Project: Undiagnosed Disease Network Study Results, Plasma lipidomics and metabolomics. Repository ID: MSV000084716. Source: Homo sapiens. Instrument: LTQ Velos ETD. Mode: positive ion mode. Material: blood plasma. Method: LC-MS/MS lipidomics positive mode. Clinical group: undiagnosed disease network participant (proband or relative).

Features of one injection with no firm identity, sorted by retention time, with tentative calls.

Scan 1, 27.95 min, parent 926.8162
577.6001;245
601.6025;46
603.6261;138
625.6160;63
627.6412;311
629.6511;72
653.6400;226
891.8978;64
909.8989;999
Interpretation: Tentative composition C59H108NO6+. Some main peaks are unassigned, so the spectrum may be mixed.

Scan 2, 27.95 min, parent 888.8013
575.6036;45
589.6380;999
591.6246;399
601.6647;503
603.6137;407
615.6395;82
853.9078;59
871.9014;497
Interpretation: Ion formula C56H106NO6+; adduct and structure open. This scan alone may not settle the call.

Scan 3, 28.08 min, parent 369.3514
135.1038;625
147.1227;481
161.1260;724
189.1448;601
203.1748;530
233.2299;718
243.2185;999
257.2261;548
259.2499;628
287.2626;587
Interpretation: Tentative composition C27H45+. This scan alone may not settle the call. Some main peaks are unassigned, so the spectrum may be mixed.

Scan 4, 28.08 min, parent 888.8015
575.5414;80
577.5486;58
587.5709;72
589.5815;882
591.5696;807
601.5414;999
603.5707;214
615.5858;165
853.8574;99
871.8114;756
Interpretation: Tentative composition C56H106NO6+. Confidence 0.77.
Peak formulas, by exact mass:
  575.5414 = C38H71O3+
  591.5696 = C39H75O3+
  601.5414 = C36H73O6+
  603.5707 = C40H75O3+

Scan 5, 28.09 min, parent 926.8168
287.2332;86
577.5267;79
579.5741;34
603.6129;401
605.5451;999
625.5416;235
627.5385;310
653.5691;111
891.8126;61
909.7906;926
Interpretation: Ion formula C59H108NO6+; adduct and structure open.

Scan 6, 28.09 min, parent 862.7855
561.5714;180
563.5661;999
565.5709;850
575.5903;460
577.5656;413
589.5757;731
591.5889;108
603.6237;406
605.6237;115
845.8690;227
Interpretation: Ion formula C54H104NO6+; adduct and structure open. This scan alone may not settle the call.

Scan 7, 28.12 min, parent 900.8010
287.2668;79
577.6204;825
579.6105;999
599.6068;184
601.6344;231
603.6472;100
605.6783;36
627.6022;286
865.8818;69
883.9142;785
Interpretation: Tentative composition C57H106NO6+.

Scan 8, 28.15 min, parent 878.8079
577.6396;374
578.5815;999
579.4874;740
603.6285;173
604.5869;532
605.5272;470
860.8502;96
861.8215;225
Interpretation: Ion formula C55H106NO6+; adduct and structure open. What was isolated is the M+2 isotope of that ion.

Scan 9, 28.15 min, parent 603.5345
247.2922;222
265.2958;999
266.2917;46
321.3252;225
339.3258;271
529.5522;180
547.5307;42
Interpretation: Ion formula C39H71O4+; adduct and structure open. This scan alone may not settle the call.

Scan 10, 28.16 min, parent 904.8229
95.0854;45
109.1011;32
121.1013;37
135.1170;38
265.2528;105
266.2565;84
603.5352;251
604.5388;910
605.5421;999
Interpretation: Ion formula C57H108NO6+; adduct and structure open. What was isolated is the M+2 isotope of that ion.

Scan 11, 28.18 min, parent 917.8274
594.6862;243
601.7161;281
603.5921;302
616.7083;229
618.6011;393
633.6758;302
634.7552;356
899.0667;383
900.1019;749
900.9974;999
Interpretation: Tentative composition C57H109N2O6+. This ion alone may not settle the call.

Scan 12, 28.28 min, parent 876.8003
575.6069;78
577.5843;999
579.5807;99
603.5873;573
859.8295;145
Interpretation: Tentative composition C55H106NO6+. This scan alone may not settle the call.

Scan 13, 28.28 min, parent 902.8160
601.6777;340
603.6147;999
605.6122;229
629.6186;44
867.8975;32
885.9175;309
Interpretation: Ion formula C57H108NO6+; adduct and structure open. This scan alone may not settle the call.

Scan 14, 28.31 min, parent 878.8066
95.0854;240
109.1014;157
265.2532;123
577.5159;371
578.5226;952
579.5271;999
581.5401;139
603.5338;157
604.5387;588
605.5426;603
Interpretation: Tentative composition C55H106NO6+. What was isolated is the M+2 isotope of that ion.

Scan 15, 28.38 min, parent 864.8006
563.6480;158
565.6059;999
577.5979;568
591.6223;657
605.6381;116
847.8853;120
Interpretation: Ion formula C54H106NO6+; adduct and structure open. This scan alone may not settle the call.
